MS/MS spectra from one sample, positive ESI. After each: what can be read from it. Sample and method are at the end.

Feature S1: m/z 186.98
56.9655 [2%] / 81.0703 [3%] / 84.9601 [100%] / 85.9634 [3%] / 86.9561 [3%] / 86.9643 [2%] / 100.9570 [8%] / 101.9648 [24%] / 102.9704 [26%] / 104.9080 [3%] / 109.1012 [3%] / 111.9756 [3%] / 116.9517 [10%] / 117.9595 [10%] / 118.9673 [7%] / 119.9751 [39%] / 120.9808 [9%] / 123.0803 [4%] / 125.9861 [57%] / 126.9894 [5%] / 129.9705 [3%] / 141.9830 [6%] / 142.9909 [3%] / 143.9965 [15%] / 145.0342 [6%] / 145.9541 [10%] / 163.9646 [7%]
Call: Reads as inorganic or metal-containing ion. Eluted at 69.5 min.

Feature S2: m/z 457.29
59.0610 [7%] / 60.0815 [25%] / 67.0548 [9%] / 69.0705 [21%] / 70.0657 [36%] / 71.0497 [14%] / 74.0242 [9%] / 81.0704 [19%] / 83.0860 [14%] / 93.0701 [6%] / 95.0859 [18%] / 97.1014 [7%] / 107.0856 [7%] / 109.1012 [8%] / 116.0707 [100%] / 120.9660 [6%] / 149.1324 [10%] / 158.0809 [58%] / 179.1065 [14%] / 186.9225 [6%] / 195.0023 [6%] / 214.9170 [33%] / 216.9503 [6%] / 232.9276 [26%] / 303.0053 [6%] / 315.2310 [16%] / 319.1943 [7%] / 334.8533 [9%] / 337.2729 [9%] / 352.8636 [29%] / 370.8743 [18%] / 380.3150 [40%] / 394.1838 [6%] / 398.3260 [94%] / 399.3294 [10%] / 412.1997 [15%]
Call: Fragments with one fitting formula: 158.0809 C7H12NO3+, 149.1324 C11H17+, 116.0707 C5H10NO2+, 109.1012 C8H13+, 107.0856 C8H11+, 97.1014 C7H13+, 95.0859 C7H11+, 93.0701 C7H9+. Eluted at 69.5 min.

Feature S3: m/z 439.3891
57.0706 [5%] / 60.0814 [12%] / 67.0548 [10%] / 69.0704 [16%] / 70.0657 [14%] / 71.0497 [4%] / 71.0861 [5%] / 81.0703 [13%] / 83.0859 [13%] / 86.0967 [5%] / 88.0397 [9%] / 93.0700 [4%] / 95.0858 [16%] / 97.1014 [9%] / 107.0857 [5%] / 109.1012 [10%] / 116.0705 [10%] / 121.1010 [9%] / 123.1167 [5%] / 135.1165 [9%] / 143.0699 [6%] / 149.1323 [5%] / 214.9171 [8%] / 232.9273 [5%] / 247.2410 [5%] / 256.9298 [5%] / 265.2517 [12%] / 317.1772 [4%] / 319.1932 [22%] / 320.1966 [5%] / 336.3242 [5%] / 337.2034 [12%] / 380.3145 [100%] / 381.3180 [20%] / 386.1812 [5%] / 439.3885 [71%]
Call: Fragments with one fitting formula: 143.0699 C7H11O3+, 135.1165 C10H15+, 123.1167 C9H15+, 116.0705 C5H10NO2+, 109.1012 C8H13+, 97.1014 C7H13+, 95.0858 C7H11+, 88.0397 C3H6NO2+. Eluted at 69.5 min.

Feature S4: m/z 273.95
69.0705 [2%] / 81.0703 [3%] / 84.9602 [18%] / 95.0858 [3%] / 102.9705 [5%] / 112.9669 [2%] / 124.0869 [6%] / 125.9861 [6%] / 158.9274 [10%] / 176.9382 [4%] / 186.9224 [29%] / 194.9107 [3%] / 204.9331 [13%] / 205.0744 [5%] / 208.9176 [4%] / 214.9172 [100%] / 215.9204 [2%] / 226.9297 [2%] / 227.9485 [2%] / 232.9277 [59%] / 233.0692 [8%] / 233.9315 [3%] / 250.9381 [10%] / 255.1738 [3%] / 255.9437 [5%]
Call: Reads as inorganic or metal-containing ion. Eluted at 69.4 min.

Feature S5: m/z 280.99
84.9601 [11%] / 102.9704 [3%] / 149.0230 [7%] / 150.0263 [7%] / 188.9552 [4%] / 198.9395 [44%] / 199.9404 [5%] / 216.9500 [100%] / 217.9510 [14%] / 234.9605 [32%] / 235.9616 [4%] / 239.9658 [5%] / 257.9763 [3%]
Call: Reads as inorganic or metal-containing ion. Eluted at 69.5 min.

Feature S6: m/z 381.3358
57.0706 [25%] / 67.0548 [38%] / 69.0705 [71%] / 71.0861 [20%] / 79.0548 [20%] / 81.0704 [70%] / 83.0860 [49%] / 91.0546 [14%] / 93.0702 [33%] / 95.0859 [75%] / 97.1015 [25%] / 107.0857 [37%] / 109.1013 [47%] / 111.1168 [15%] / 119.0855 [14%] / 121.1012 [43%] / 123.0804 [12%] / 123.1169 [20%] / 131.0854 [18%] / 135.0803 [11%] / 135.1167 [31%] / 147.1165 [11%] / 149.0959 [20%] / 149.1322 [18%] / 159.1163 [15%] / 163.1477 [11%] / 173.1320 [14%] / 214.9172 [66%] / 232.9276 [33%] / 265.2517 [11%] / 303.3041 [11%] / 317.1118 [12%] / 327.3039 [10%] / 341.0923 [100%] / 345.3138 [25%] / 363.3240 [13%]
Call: Fragments with one fitting formula: 173.1320 C13H17+, 163.1477 C12H19+, 159.1163 C12H15+, 149.1322 C11H17+, 149.0959 C10H13O+, 147.1165 C11H15+, 135.1167 C10H15+, 135.0803 C9H11O+, 131.0854 C10H11+, 123.1169 C9H15+, 123.0804 C8H11O+, 119.0855 C9H11+, 111.1168 C8H15+, 109.1013 C8H13+, 107.0857 C8H11+, 97.1015 C7H13+. Eluted at 69.5 min.

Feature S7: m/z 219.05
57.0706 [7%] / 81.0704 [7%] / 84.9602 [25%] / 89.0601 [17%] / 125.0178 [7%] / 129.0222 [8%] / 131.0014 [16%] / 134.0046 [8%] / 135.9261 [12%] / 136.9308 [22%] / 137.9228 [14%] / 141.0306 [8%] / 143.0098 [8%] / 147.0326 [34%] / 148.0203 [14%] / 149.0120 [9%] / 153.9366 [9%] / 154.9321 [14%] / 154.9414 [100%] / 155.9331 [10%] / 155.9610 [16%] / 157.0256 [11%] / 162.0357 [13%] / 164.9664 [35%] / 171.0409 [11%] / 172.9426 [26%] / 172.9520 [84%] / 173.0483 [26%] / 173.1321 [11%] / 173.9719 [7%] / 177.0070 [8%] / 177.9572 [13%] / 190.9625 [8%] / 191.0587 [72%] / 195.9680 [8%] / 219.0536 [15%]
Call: Unknown. Eluted at 69.5 min.

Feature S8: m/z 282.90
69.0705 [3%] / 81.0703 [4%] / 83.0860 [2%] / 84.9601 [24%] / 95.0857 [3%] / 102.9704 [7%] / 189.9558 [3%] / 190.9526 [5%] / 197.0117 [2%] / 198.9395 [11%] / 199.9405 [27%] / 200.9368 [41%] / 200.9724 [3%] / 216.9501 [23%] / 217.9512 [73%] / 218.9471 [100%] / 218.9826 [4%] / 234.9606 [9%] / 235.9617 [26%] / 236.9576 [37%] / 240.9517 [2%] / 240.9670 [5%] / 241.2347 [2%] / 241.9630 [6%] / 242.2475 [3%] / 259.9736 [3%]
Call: Reads as inorganic or metal-containing ion. Eluted at 69.4 min.

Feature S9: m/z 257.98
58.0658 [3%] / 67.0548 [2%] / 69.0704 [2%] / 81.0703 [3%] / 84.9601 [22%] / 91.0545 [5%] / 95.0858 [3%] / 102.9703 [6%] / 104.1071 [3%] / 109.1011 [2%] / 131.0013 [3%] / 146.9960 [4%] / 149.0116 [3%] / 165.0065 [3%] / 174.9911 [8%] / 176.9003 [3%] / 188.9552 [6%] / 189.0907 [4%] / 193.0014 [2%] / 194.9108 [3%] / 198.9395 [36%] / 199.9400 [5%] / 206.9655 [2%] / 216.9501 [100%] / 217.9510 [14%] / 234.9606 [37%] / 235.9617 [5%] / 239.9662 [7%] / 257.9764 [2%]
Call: Reads as inorganic or metal-containing ion. Eluted at 69.4 min.

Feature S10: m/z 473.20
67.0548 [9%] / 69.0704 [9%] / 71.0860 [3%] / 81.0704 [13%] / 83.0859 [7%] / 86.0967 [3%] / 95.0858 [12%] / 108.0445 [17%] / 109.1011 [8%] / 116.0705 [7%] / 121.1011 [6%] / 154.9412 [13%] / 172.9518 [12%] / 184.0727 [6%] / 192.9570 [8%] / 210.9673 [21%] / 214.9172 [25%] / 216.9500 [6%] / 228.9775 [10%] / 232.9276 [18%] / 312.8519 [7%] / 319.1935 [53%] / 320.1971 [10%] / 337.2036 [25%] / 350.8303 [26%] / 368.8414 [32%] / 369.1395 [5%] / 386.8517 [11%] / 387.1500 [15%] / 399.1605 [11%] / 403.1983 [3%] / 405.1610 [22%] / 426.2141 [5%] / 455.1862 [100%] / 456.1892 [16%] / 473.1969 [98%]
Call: Fragments with one fitting formula: 116.0705 C5H10NO2+, 109.1011 C8H13+, 108.0445 C6H6NO+, 95.0858 C7H11+. Eluted at 69.5 min.

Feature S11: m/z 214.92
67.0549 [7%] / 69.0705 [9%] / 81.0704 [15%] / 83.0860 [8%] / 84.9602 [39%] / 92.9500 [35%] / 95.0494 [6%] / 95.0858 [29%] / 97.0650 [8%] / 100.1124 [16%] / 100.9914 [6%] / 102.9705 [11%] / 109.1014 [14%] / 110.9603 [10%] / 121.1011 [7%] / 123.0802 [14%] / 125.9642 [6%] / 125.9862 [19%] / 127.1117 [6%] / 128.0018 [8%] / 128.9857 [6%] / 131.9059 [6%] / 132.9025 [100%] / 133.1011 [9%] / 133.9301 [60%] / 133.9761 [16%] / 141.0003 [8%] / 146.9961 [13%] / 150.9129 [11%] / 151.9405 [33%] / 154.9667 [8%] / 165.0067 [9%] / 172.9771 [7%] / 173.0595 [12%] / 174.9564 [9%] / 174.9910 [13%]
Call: No confident match or formula. Eluted at 69.4 min.

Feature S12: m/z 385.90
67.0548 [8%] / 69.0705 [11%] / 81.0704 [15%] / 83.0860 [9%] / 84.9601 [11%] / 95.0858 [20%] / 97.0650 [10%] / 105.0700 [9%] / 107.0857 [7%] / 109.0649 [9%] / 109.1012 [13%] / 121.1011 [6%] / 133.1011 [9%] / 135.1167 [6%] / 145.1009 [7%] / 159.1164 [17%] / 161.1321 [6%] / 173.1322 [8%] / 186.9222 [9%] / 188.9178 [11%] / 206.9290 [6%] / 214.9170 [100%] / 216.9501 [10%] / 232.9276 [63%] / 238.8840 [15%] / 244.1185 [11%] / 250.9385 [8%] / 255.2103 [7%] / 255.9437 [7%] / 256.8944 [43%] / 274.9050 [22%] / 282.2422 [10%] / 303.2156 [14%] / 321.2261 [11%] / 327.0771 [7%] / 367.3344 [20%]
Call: Fragments with one fitting formula: 173.1322 C13H17+, 161.1321 C12H17+, 159.1164 C12H15+, 145.1009 C11H13+, 135.1167 C10H15+, 133.1011 C10H13+, 109.1012 C8H13+, 109.0649 C7H9O+, 107.0857 C8H11+, 105.0700 C8H9+, 97.0650 C6H9O+, 95.0858 C7H11+. Eluted at 69.5 min.

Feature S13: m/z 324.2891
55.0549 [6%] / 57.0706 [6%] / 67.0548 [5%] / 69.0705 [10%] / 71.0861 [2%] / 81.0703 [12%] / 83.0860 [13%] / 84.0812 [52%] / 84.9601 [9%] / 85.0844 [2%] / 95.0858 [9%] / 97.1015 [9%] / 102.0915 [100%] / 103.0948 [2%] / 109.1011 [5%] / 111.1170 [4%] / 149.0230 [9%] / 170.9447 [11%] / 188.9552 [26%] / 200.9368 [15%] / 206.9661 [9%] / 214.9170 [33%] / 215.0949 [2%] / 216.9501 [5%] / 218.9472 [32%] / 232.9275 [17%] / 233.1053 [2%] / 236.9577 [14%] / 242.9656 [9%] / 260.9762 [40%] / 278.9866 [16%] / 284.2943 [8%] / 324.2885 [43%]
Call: Fragments with one fitting formula: 109.1011 C8H13+, 102.0915 C5H12NO+, 97.1015 C7H13+, 95.0858 C7H11+. Eluted at 69.4 min.

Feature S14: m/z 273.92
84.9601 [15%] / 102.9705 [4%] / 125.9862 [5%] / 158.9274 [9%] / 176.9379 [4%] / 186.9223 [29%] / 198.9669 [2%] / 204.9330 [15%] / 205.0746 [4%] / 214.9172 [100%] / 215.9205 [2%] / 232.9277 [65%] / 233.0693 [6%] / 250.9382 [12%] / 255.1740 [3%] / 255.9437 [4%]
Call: Reads as inorganic or metal-containing ion. Eluted at 69.5 min.

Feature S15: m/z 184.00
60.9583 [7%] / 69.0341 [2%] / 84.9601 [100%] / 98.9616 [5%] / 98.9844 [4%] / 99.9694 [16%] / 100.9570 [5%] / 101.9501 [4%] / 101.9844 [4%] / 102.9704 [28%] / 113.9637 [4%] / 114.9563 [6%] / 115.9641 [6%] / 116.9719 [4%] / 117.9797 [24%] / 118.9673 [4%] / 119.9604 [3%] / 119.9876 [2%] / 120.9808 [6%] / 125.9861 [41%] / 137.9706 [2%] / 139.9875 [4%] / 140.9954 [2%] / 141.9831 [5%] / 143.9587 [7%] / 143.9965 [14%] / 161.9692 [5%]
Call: Reads as inorganic or metal-containing ion. Eluted at 69.5 min.

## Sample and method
Organism or sample type: Aspergillus wentii
Acquired on: Q Exactive
Title: FAC-MS A terreus
Repository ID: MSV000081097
